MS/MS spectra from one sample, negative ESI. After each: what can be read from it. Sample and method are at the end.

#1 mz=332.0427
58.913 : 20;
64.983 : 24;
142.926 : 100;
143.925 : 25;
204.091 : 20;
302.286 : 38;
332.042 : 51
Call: Likely inorganic or metal-containing ion. (p = 0.65). Observed at 12.8 min. Energy setting: 40.

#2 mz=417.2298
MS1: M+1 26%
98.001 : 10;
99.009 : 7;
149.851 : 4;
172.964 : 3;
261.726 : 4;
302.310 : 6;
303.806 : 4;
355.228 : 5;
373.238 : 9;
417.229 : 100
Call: Ion formula probably C24H33O6-. Observed at 12.8 min. Energy setting: 40.

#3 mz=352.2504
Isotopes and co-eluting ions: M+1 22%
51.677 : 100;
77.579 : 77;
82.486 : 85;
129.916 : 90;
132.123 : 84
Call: The ion is C20H34NO4-. Another ion of the same compound would help confirm this. Much of the strong signal is not assigned to this ion. Observed at 13.2 min. Energy setting: 40.

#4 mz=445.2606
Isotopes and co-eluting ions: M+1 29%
57.004 : 29;
98.002 : 81 [C4H2O3-•];
99.009 : 46 [C4H3O3-];
166.879 : 34;
267.063 : 31;
302.275 : 94;
399.220 : 100 [C24H31O5- (C2H6O lost)];
407.452 : 33
Call: Likely formula C26H38O6 ([M-H]-, ion C26H37O6-). A better scan would help confirm this. (p = 0.82). Observed at 13.3 min. Energy setting: 40.
Structure candidates for C26H38O6 [M-H]-, most likely first: CCOC(=O)C1C2CC3C4(C)CCCC(C)(C(=O)O)C4CCC3(C=C2C(C)C)C1C(=O)O (0.35) | CCOC(=O)C1C(C(=O)O)C2CC3C4(C)CCCC(C)(C(=O)O)C4CCC13C=C2C(C)C (in silico) (0.03) | none of these (0.62)

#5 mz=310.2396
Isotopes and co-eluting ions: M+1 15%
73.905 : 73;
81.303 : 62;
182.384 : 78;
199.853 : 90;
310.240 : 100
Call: Ion formula probably C18H32NO3-. Another ion of the same compound would help confirm this. Much of the strong signal is not assigned to this ion. Observed at 13.3 min. Energy setting: 40.

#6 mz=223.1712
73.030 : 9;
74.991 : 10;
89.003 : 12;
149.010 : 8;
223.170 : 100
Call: Ion formula probably C14H23O2-. The spectrum may be mixed. Observed at 13.4 min. Energy setting: 40.

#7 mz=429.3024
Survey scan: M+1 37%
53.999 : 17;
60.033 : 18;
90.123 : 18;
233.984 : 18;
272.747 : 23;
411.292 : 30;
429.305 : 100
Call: Ion formula probably C27H41O4-. Observed at 13.4 min. Energy setting: 40.

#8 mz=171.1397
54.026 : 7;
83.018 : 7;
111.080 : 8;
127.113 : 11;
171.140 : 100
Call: Likely formula C10H20O2 ([M-H]-, ion C10H19O2-). The spectrum may be mixed. Observed at 13.4 min. Energy setting: 40.

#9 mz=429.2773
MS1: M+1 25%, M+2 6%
57.043 : 16;
87.871 : 16;
96.129 : 16;
114.021 : 23 [C4H4NO3-];
282.225 : 100 [C20H28N-];
292.281 : 21;
302.275 : 21 [C20H34N2-•];
302.308 : 24;
385.285 : 38;
429.276 : 95 [precursor]
Call: Ion formula probably C25H37N2O4-. A better scan would help confirm this. (p = 0.87). Observed at 13.5 min. Energy setting: 40.

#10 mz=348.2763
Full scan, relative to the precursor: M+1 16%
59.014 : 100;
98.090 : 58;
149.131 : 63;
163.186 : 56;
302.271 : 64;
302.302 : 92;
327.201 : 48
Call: Ion formula probably C18H38NO5-. Much of the strong signal is not assigned to this ion. Observed at 13.6 min. Energy setting: 40.

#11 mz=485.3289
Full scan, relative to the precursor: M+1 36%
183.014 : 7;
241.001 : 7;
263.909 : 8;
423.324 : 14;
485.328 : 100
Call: Ion formula probably C30H45O5-. Observed at 13.6 min. Energy setting: 40.

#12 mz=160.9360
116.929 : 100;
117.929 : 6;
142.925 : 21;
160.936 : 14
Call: Likely inorganic or metal-containing ion. (p = 0.80). Observed at 13.6 min. Energy setting: 40.

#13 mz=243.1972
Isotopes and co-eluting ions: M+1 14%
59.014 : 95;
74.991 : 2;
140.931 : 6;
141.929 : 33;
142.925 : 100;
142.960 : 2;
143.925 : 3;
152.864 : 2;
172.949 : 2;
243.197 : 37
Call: The ion is C14H27O3-. Observed at 13.6 min. Energy setting: 40.

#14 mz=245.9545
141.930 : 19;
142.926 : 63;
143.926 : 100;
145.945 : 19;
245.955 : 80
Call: Likely inorganic or metal-containing ion. (p = 0.80). Observed at 13.6 min. Energy setting: 40.

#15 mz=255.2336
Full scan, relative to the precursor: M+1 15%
71.050 : 3 [C4H7O-];
101.913 : 1;
101.934 : 1;
136.048 : 1;
172.954 : 1;
191.214 : 1;
211.208 : 6 [C14H27O- (C2H4O lost)];
237.188 : 1;
255.234 : 100 [precursor]
Call: The ion is C16H31O2-. A better scan would help confirm this. (p = 0.91). Observed at 13.7 min. Energy setting: 40.
Structure candidates for C16H32O2 [M-H]-, most likely first: tetradecan-2-yl acetate, CCCCCCCCCCCCC(C)OC(C)=O (0.06) | Tetradecyl acetate, CCCCCCCCCCCCCCOC(C)=O (0.05) | tetradecan-6-yl acetate, CCCCCCCCC(CCCCC)OC(C)=O (0.04) | tetradecan-7-yl acetate, CCCCCCCC(CCCCCC)OC(C)=O (0.04) | none of these (0.81)

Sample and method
Sample origin: Mus musculus
Mass spectrometer: Thermo Q Exactive HF hybrid Orbitrap
Preparation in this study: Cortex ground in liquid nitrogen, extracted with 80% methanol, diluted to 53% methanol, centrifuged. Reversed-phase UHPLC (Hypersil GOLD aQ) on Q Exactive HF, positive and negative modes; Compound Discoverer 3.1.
Genotype: Shank3b knockout
Material: anterior cingulate cortex
This injection: treatment: KO; sample source: Anterior Cingulate Cortex; chromatography: Reversed phase; Thermo Hypersil GOLD aQ (100 x 2.1mm,1.9um)
Project: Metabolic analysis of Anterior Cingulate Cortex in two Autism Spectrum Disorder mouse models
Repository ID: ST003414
